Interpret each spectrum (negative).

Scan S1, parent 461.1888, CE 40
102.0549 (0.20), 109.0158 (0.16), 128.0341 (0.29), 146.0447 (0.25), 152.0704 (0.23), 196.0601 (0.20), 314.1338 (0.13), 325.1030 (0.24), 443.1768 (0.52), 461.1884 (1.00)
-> Mass differences fit H2O to 443.1768. Tentative formulas, best first: C18H29N4O10- (score 0.57, explains 100%); C23H29N2O8- (score 0.13, explains 100%). If right, neutral C18H30N4O10, [M-H]-. Assuming C18H29N4O10-: peaks explained: 443.1768 C18H27N4O9-, 325.1030 C14H17N2O7-, 314.1338 C13H20N3O6-, 196.0601 C9H10NO4-, 152.0704 C8H10NO2-, 146.0447 C5H8NO4-, 128.0341 C5H6NO3-, 102.0549 C4H8NO2-. Retention 1.5 min.

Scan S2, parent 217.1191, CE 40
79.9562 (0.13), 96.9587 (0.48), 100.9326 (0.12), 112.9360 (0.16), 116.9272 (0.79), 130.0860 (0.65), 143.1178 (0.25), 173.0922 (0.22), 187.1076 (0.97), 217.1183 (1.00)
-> Tentatively Serylleucine, CC(C)CC(NC(=O)C(N)CO)C(=O)O or a related isomer (C9H18N2O4, [M-H]-). Class: Carboxylic acids and derivatives. Estimated probability 0.62. Retention 1.7 min.
Peaks:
- 130.0860 C6H12NO2- (C3H5NO2 lost)
- 143.1178 C7H15N2O- (C2H2O3 lost)
- 173.0922 C7H13N2O3- (C2H4O lost)
- 187.1076 C8H15N2O3- (CH2O lost)
- 217.1183 C9H17N2O4- (precursor)
Chance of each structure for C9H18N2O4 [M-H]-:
- Serylleucine, CC(C)CC(NC(=O)C(N)CO)C(=O)O 0.18
- Ser-Ile, CCC(C)C(NC(=O)C(N)CO)C(=O)O 0.07
- something else 0.75

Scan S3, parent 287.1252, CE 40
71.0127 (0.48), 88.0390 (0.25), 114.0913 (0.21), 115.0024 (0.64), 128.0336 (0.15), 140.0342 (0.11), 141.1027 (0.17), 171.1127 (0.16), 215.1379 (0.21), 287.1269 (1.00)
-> Tentative formulas, best first: C12H19N2O6- (score 0.60, explains 86%). If right, neutral C12H20N2O6, [M-H]-. Assuming C12H19N2O6-: fragments: 215.1379 C10H19N2O3-, 171.1127 C8H15N2O2-, 141.1027 C7H13N2O-, 140.0342 C6H6NO3-, 128.0336 C5H6NO3-, 115.0024 C4H3O4-, 114.0913 C6H12NO-, 88.0390 C3H6NO2-, 71.0127 C3H3O2-. Retention 1.7 min.

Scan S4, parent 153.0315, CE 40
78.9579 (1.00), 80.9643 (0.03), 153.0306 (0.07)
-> Tentative formulas, best first: C4H10O4P- (score 0.68, explains 72%). If right, neutral C4H11O4P, [M-H]-. Retention 1.7 min.

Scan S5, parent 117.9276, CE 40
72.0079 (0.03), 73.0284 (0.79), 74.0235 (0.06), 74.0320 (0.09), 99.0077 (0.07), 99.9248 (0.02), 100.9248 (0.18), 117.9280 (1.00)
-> No confident match or formula. The spectrum may be mixed. Retention 1.7 min.

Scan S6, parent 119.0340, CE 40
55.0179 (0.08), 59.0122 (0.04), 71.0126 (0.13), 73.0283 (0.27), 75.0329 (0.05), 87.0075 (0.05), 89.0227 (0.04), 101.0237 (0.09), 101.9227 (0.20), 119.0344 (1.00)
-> Ion formula probably C4H7O4-. The call may need more than this one scan. Estimated probability 0.71. Retention 1.7 min.
Peaks:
- 55.0179 C3H3O- (CH2O2 + H2O lost)
- 59.0122 C2H3O2- (C2H4O2 lost)
- 71.0126 C3H3O2- (CH4O2 lost)
- 73.0283 C3H5O2- (CH2O2 lost)
- 87.0075 C3H3O3- (CH4O lost)
- 89.0227 C3H5O3- (CH2O lost)
- 101.0237 C4H5O3- (H2O lost)
- 119.0344 C4H7O4- (precursor)

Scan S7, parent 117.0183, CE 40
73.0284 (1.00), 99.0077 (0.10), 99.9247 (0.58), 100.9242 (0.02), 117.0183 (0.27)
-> Tentatively Succinic acid, O=C(O)CCC(=O)O (C4H6O4, [M-H]-). Estimated probability 0.65. Retention 1.7 min.
Peaks:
- 73.0284 C3H5O2- (CO2 lost)
- 99.0077 C4H3O3- (H2O lost)
- 117.0183 C4H5O4- (precursor)
Chance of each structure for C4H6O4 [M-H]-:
- Succinic acid, O=C(O)CCC(=O)O 0.65
- something else 0.35

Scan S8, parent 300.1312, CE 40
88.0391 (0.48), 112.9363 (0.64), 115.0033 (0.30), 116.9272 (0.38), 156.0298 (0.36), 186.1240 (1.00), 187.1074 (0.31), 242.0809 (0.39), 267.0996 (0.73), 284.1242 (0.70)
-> Small ions: 88.0391 C3H6NO2-. Retention 1.6 min.

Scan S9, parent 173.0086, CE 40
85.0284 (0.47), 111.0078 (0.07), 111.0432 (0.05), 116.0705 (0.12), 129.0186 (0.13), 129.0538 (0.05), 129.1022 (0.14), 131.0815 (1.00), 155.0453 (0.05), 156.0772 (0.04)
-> Ion C6H5O6-, likely [M-H]- of C6H6O6; structure open. Some main peaks are unassigned, so the spectrum may be mixed. The spectrum may be mixed. Retention 1.6 min.

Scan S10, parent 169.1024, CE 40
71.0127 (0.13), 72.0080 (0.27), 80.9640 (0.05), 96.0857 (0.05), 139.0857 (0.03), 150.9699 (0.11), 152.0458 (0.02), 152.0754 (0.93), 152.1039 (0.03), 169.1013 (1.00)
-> Mass differences fit NH3 to 152.0754. Retention 1.6 min.

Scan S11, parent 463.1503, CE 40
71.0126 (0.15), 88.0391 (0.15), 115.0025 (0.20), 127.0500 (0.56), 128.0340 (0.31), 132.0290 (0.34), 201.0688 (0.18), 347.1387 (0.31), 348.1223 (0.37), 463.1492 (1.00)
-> Tentative formulas, best first: C25H23N2O7- (score 0.53, explains 94%); C17H27N4O9S- (score 0.44, explains 100%). If right, neutral C25H24N2O7, [M-H]-. Assuming C25H23N2O7-: assigned ions: 348.1223 C21H18NO4-, 347.1387 C21H19N2O3-, 201.0688 C16H9-, 132.0290 C4H6NO4-, 128.0340 C5H6NO3-, 127.0500 C5H7N2O2-, 115.0025 C4H3O4-, 88.0391 C3H6NO2-, 71.0126 C3H3O2-. Retention 1.5 min.

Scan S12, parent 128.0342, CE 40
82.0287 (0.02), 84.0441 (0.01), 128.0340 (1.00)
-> Composition C5H6NO3-; not identified further. Class: Carboxylic acids and derivatives. Estimated probability 1.00. Retention 1.5 min.
Peaks:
- 82.0287 C4H4NO- (CH2O2 lost)
- 84.0441 C4H6NO- (CO2 lost)
- 128.0340 C5H6NO3- (precursor)

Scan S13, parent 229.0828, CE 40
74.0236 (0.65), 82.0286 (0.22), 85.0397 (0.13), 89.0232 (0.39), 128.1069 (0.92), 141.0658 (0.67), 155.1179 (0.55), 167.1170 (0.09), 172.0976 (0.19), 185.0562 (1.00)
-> Tentatively CC(O)C(NC(=O)C1CCC(=O)N1)C(=O)O or a related isomer (C9H14N2O5, [M-H]-). Class: Carboxylic acids and derivatives. Estimated probability 0.50. The spectrum may be mixed. Retention 1.7 min.
Peaks:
- 74.0236 C2H4NO2-
- 82.0286 C4H4NO-
- 85.0397 C3H5N2O-
- 89.0232 C3H5O3-
- 141.0658 C6H9N2O2- (C3H4O3 lost)
- 185.0562 C7H9N2O4- (C2H4O lost)
Chance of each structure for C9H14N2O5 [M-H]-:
- CC(O)C(NC(=O)C1CCC(=O)N1)C(=O)O 0.39
- something else 0.61

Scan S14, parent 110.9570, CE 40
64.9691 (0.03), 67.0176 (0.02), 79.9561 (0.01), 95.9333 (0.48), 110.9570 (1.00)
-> Likely inorganic or metal-containing ion. Estimated probability 0.80. Retention 1.7 min.

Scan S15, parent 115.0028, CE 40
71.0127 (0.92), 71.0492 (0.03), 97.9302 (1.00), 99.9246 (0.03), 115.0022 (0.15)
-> Ion formula probably C4H3O4-. Retention 1.7 min.

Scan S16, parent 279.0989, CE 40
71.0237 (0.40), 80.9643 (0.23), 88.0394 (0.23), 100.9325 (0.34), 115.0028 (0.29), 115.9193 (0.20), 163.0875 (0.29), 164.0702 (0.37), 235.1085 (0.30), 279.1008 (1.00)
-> Mass differences fit CO2 to 235.1085. Small ions: 115.0028 C4H3O4-, 88.0394 C3H6NO2-, 71.0237 C2H3N2O-. Retention 1.6 min.

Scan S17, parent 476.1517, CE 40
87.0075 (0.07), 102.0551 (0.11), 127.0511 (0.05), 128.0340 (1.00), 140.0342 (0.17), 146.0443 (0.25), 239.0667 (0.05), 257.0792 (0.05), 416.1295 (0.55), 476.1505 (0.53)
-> Mass differences fit C2H4O2 to 416.1295. Small ions: 140.0342 C6H6NO3-, 128.0340 C5H6NO3-, 102.0551 C4H8NO2-, 87.0075 C3H3O3-. Tentative formulas, best first: C18H26N3O12- (score 0.40, explains 94%). Retention 1.5 min.

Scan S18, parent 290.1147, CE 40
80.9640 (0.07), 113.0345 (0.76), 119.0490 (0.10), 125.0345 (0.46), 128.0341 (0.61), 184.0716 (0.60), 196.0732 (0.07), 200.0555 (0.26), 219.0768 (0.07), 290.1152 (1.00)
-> Tentative formulas, best first: C14H16N3O4- (score 0.73, explains 85%). If right, neutral C14H17N3O4, [M-H]-. Assuming C14H16N3O4-: assigned ions: 219.0768 C11H11N2O3-, 184.0716 C7H10N3O3-, 128.0341 C5H6NO3-, 125.0345 C5H5N2O2-, 119.0490 C8H7O-, 113.0345 C4H5N2O2-. Retention 1.7 min.

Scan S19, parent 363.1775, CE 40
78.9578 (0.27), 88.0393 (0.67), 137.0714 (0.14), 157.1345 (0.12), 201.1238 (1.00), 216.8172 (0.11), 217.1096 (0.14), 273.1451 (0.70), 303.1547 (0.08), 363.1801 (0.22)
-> Mass differences fit C6H10O5 to 201.1238. Small ions: 157.1345 C8H17N2O-, 88.0393 C3H6NO2-. Tentative formulas, best first: C15H27N2O8- (score 0.25, explains 70%). Retention 1.6 min.

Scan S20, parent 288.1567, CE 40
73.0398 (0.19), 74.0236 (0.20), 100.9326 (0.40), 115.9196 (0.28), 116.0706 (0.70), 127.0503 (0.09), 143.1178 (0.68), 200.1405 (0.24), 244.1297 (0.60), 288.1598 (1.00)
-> Small ions: 116.0706 C5H10NO2-, 74.0236 C2H4NO2-, 73.0398 C2H5N2O-. Tentative formulas, best first: C12H22N3O5- (score 0.34, explains 77%). Retention 1.6 min.

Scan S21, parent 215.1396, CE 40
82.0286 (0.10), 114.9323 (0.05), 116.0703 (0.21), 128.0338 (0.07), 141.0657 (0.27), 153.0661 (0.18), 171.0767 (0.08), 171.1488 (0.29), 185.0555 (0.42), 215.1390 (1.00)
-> Mass differences fit CO2 to 171.1488. Small ions: 116.0703 C5H10NO2-. The spectrum may be mixed. Retention 1.5 min.

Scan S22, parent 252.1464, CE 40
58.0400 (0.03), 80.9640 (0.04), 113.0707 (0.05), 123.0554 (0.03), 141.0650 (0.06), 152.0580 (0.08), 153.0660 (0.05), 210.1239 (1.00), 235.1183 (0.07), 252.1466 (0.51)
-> Tentatively Verpacamide A, NC(N)=NCCCC1NC(=O)C2CCCN2C1=O or a related isomer (C11H19N5O2, [M-H]-). Class: Carboxylic acids and derivatives. Estimated probability 0.61. Retention 1.5 min.
Peaks:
- 113.0707 C5H9N2O-
- 141.0650 C6H9N2O2-
- 153.0660 C7H9N2O2- (C4H9N3 lost)
- 210.1239 C10H16N3O2- (CH2N2 lost)
- 235.1183 C11H15N4O2- (NH3 lost)
- 252.1466 C11H18N5O2- (precursor)
Chance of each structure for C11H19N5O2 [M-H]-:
- Verpacamide A, NC(N)=NCCCC1NC(=O)C2CCCN2C1=O 0.61
- something else 0.39

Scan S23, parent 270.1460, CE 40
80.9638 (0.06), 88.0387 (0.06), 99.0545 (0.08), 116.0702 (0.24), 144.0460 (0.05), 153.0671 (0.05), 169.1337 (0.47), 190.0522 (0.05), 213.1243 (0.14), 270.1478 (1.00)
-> Tentative formulas, best first: C12H20N3O4- (score 0.51, explains 63%). If right, neutral C12H21N3O4, [M-H]-. Assuming C12H20N3O4-: fragment formulas: 213.1243 C10H17N2O3-, 169.1337 C9H17N2O-, 116.0702 C5H10NO2-, 99.0545 C4H7N2O-, 88.0387 C3H6NO2-. Retention 1.7 min.

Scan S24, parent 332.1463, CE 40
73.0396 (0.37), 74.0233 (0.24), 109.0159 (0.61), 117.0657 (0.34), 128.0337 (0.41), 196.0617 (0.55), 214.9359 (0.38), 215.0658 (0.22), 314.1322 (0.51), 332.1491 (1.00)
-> Mass differences fit H2O to 314.1322. Tentative formulas, best first: C13H22N3O7- (score 0.75, explains 87%). Assuming C13H22N3O7-: fragment formulas: 314.1322 C13H20N3O6-, 215.0658 C8H11N2O5-, 128.0337 C5H6NO3-, 117.0657 C4H9N2O2-, 74.0233 C2H4NO2-, 73.0396 C2H5N2O-. Retention 1.6 min.

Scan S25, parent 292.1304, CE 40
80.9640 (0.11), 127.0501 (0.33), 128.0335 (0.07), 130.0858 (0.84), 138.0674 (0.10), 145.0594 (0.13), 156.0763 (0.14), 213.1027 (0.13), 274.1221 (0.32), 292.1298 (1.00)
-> [M-H]- of C14H19N3O4; probably Phe-Gln, NC(=O)CCC(NC(=O)C(N)Cc1ccccc1)C(=O)O or a near isomer. Class: Carboxylic acids and derivatives. Estimated probability 0.83. Retention 1.6 min.
Peaks:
- 127.0501 C5H7N2O2-
- 128.0335 C5H6NO3-
- 130.0858 C6H12NO2-
- 145.0594 C5H9N2O3-
- 156.0763 C6H10N3O2-
- 213.1027 C13H13N2O- (CH5NO3 lost)
- 292.1298 C14H18N3O4- (precursor)
Chance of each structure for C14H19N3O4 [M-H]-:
- Phe-Gln, NC(=O)CCC(NC(=O)C(N)Cc1ccccc1)C(=O)O 0.83
- something else 0.17

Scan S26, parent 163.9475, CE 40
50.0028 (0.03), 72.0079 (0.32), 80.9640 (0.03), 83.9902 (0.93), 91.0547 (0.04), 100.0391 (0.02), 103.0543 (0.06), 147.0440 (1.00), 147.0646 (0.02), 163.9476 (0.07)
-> Mass differences fit SO3 to 83.9902. The spectrum may be mixed. Retention 1.6 min.

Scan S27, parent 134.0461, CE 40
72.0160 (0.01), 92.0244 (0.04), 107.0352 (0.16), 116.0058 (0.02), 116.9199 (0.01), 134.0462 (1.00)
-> [M-H]- of C5H5N5; probably Adenine, Nc1nc[nH]c2ncnc1-2 or a near isomer. Estimated probability 0.73. Retention 1.5 min.
Peaks:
- 92.0244 C4H2N3- (CH2N2 lost)
- 107.0352 C4H3N4- (HCN lost)
- 134.0462 C5H4N5- (precursor)
Chance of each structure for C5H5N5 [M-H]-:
- Adenine, Nc1nc[nH]c2ncnc1-2 0.46
- something else 0.54

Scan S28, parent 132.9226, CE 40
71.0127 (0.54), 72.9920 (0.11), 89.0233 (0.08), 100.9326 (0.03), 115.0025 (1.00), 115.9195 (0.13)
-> Not annotated. The spectrum may be mixed. Retention 1.7 min.

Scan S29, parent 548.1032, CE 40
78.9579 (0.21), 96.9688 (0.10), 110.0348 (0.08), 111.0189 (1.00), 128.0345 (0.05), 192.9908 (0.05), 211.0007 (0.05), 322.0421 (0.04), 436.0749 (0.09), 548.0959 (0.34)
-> Tentatively Nc1ccn(C2OC(COP(=O)(O)OC3C(CO)OC(n4ccc(=O)[nH]c4=O)C3O)C(O)C2O)c(=O)n1 or a related isomer (C18H24N5O13P, [M-H]-). Class: Pyrimidine nucleotides. Estimated probability 0.52. Retention 1.5 min.
Peaks:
- 78.9579 O3P-
- 96.9688 H2O4P-
- 110.0348 C4H4N3O-
- 111.0189 C4H3N2O2-
- 128.0345 C5H6NO3-
- 548.0959 C18H23N5O13P- (precursor)
Chance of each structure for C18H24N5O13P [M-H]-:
- Nc1ccn(C2OC(COP(=O)(O)OC3C(CO)OC(n4ccc(=O)[nH]c4=O)C3O)C(O)C2O)c(=O)n1 0.34
- Nc1ccn(C2OC(CO)C(OP(=O)(O)OCC3OC(n4ccc(=O)[nH]c4=O)C(O)C3O)C2O)c(=O)n1 0.34
- Nc1ccn(C2OC(COP(=O)(O)OC3C(O)C(CO)OC3n3ccc(=O)[nH]c3=O)C(O)C2O)c(=O)n1 0.03
- something else 0.29

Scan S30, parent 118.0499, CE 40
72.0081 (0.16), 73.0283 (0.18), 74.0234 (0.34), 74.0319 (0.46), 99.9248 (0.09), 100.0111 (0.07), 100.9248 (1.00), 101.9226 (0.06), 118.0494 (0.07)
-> Composition C4H8NO3-; not identified further. The spectrum may be mixed. Retention 1.7 min.
